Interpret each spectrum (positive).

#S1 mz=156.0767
(110.0714 100) (C5H8N3+ loss of CH2O2), (69.0453 39) (C3H5N2+ loss of C3H5NO2), (98.0478 15), (156.0804 13), (139.0739 10) (C6H9N3O+•), (98.0967 9), (97.0763 6) (C5H9N2+ loss of CHNO2), (114.0664 5) (C4H8N3O+ loss of C2H2O), (56.0501 4) (C3H6N+), (111.0919 4), (58.0658 3), (112.0872 3), (70.0657 3), (72.0813 3)
ID: C6H10N3O2+; most likely C6H9N3O2 as [M+H]+. No structure assigned. Confidence 0.86. RT 12.0 min.
Candidates for C6H9N3O2 [M+H]+, with the chance of each: histidine, NC(Cc1c[nH]cn1)C(=O)O (0.13); 3-(1-Pyrazolyl)-alanine, NC(Cn1cccn1)C(=O)O (0.07); 2-(pyrazol-1-ylamino)propanoic acid, CC(Nn1cccn1)C(=O)O (0.07); other (0.73)

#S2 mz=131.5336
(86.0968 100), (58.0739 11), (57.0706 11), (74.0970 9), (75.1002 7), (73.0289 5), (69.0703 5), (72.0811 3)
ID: No formula scored well. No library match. RT 12.0 min.

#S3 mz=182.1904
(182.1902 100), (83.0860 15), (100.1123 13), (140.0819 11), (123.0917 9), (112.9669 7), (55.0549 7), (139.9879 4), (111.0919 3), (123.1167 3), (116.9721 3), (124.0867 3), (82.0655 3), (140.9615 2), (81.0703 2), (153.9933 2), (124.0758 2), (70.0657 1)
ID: Ion formula C12H24N+; adduct and structure open. RT 12.1 min.

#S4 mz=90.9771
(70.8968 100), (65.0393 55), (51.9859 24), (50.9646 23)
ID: Likely inorganic or metal-containing ion. Confidence 0.65. RT 12.0 min.

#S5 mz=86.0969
(86.0968 100) (C5H12N+ (precursor)), (58.0658 49) (C3H8N+ loss of C2H4), (69.0704 21) (C5H9+ loss of NH3), (69.0579 21), (71.0609 14), (69.0534 11), (68.0500 8), (71.0735 8), (55.0186 7), (70.0658 6) (C4H8N+ loss of CH4), (59.0692 6), (69.0341 6), (57.0580 4), (55.0549 4) (C4H7+ loss of CH5N), (56.0502 3) (C3H6N+ loss of C2H6), (69.0453 3), (54.0345 2)
ID: C5H12N+; most likely C5H11N as [M+H]+. No structure assigned. Confidence 0.78. RT 11.9 min.

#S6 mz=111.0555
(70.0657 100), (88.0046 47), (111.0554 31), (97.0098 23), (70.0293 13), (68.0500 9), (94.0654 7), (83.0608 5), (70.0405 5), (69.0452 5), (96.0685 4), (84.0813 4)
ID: Ion formula C5H7N2O+; adduct and structure open. Another ion of the same compound would help confirm this. RT 12.0 min.

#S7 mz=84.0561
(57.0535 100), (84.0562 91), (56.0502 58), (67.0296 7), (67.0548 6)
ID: Low-mass fragments fit 67.0548 C5H7+, 67.0296 C3H3N2+, 56.0502 C3H6N+. No formula scored well. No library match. RT 12.0 min.

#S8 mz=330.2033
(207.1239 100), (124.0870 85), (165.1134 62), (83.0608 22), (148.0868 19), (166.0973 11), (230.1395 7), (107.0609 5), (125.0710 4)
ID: Low-mass fragments fit 166.0973 C8H12N3O+, 124.0870 C6H10N3+, 107.0609 C6H7N2+, 83.0608 C4H7N2+. Ranked ion formulas (unconfirmed): C16H24N7O+, score 0.10. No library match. RT 12.1 min.

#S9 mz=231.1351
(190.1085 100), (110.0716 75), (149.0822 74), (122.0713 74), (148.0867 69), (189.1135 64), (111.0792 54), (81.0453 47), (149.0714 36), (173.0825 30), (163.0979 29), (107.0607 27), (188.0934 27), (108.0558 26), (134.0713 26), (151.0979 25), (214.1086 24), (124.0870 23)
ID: Losses from the precursor: NH3 to 214.1086. Ranked ion formulas (unconfirmed): C11H15N6+, score 0.71. Under C11H15N6+: fragment formulas: 214.1086 C11H12N5+, 190.1085 C9H12N5+, 189.1135 C10H13N4+, 188.0934 C9H10N5+, 173.0825 C9H9N4+, 163.0979 C8H11N4+, 151.0979 C7H11N4+, 149.0822 C7H9N4+, 148.0867 C8H10N3+, 134.0713 C7H8N3+, 124.0870 C6H10N3+, 122.0713 C6H8N3+, 110.0716 C5H8N3+, 108.0558 C5H6N3+, 107.0607 C6H7N2+, 81.0453 C4H5N2+. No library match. RT 11.9 min.

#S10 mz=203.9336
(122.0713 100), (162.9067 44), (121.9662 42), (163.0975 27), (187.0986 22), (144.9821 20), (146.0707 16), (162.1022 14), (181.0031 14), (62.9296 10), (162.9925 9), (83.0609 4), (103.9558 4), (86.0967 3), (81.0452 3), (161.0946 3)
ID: Likely inorganic or metal-containing ion. This scan alone may not settle the call. Confidence 0.78. RT 12.1 min.

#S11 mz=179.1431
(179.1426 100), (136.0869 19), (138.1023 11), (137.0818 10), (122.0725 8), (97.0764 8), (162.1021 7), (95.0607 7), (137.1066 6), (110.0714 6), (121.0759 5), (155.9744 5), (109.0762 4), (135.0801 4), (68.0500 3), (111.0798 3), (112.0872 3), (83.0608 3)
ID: Best ion formula, uncertain: C12H19O+. RT 12.1 min.

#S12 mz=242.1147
(158.0712 100) (C9H8N3+ loss of C2H4N4), (85.0513 36), (110.0714 33) (C5H8N3+), (111.0790 21), (131.0607 20) (C8H7N2+), (242.1149 20) (C11H12N7+ (precursor)), (104.0496 19) (C7H6N+), (133.0757 14) (C8H9N2+), (135.0664 12) (C6H7N4+), (68.0249 7), (159.0657 7), (160.0863 5) (C9H10N3+ loss of C2H2N4), (200.0929 4) (C10H10N5+ loss of CH2N2), (201.0878 4) (C9H9N6+ loss of C2H3N), (187.0970 4), (149.0709 4), (174.0777 4), (123.0664 4)
ID: Best ion formula, uncertain: C11H12N7+. Confidence 0.64. RT 11.9 min.

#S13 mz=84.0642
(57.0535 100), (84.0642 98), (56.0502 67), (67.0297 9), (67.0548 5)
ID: Losses from the precursor: HCN to 57.0535. No formula scored well. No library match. RT 11.8 min.

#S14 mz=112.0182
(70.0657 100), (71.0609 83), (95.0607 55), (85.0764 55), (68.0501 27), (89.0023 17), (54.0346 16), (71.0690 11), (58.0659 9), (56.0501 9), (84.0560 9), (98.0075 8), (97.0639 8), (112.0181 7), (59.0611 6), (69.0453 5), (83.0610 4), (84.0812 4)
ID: No formula scored well. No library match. RT 11.9 min.

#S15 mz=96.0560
(81.0452 100), (54.0345 84) (C3H4N+ loss of CH2N2), (96.0560 79) (C4H6N3+ (precursor)), (55.0298 31) (C2H3N2+ loss of C2H3N), (55.0424 25), (68.0501 24), (69.0453 20) (C3H5N2+ loss of HCN), (55.0380 17), (81.0578 16), (79.0548 8), (69.0534 7), (56.0501 6) (C3H6N+ loss of CN2), (80.0499 6), (69.0578 4)
ID: Best ion formula, uncertain: C4H6N3+. Confidence 0.70. RT 12.0 min.
Candidates for C4H5N3 [M+H]+, with the chance of each: 2-aminopyrimidine, Nc1ncccn1 (0.14); other (0.86)

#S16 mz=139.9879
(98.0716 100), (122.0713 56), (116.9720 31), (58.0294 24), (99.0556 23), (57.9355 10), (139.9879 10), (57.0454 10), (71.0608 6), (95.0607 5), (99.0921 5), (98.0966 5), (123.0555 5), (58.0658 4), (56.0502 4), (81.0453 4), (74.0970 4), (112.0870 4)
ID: No formula scored well. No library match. RT 12.0 min.

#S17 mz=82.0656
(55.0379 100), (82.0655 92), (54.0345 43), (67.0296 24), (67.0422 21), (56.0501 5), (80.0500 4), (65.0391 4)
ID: C5H8N+; most likely C5H7N as [M+H]+. No structure assigned. RT 12.0 min.

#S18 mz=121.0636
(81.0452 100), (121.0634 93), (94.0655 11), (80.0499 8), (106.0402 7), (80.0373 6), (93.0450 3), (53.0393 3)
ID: Low-mass fragments fit 106.0402 C5H4N3+, 81.0452 C4H5N2+, 80.0499 C5H6N+. No formula scored well. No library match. RT 11.8 min.

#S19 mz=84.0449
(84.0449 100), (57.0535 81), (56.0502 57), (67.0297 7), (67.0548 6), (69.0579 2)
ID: Best ion formula, uncertain: C4H6NO+. This spectrum alone may not be enough to confirm it. RT 11.9 min.

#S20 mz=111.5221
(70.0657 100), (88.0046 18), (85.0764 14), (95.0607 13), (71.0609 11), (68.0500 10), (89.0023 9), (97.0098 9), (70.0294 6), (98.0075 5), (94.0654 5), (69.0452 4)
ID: No formula scored well. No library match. RT 12.0 min.

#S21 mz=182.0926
(140.0819 100) (C6H10N3O+ loss of C2H2O), (112.9668 72), (83.0859 66) (C6H11+ loss of C2HN3O2), (141.0659 66) (C6H9N2O2+ loss of C2H3N), (139.9881 54), (182.0915 53) (C8H12N3O2+ (precursor)), (100.1124 51), (136.0866 34) (C7H10N3+ loss of CH2O2), (55.0550 31) (C4H7+), (116.9718 26), (117.9457 26), (111.0918 25) (C6H11N2+ loss of C2HNO2), (158.9718 25), (96.9721 24), (126.0911 19) (C7H12NO+ loss of CN2O), (140.9952 19), (124.0866 18) (C6H10N3+ loss of C2H2O2), (140.9612 18)
ID: Best ion formula, uncertain: C8H12N3O2+. Confidence 0.82. RT 12.0 min.

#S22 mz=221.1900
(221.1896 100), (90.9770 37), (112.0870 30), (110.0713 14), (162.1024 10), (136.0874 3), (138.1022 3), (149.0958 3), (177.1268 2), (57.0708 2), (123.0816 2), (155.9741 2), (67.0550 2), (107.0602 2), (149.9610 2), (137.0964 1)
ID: Low-mass fragments fit 57.0708 C4H9+. No formula scored well. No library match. RT 12.1 min.

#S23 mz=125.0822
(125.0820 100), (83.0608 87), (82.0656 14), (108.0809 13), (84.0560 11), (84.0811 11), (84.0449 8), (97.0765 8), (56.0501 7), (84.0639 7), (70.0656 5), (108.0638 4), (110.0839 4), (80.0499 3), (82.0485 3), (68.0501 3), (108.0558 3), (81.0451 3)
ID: Ranked ion formulas (unconfirmed): C5H9N4+, score 0.68. The first would be C5H8N4 as [M+H]+. Under C5H9N4+: fragment formulas: 84.0560 C3H6N3+, 83.0608 C4H7N2+, 70.0656 C4H8N+, 56.0501 C3H6N+. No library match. RT 11.9 min.

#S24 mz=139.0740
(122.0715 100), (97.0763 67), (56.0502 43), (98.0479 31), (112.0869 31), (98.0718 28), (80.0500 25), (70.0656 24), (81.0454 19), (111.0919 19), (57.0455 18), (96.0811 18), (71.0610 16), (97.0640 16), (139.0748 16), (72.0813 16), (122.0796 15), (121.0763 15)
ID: Losses from the precursor: C2H2O to 97.0640. Low-mass fragments fit 122.0715 C6H8N3+, 97.0763 C5H9N2+, 81.0454 C4H5N2+, 80.0500 C5H6N+, 72.0813 C4H10N+, 71.0610 C3H7N2+, 70.0656 C4H8N+. Commonly read as 70.0656 (proline immonium), though other structures fit. No formula scored well. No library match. RT 11.9 min.

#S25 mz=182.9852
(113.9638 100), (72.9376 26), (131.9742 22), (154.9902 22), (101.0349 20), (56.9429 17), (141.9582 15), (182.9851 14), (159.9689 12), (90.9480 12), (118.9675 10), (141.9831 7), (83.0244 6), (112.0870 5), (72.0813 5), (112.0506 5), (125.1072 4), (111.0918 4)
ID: Likely inorganic or metal-containing ion. Confidence 0.80. RT 11.9 min.

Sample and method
Acquired on: Q Exactive Plus
Sample metadata: state: WI; material: backyard soil; setting: city: La Crosse; extract: methanol/dichloromethane/ethyl acetate/acetonitrile 1:1:1:1; method: C18 reverse phase, positive mode, Q Exactive Plus
Data set: Universtiy of Oklahoma USA soils 2019
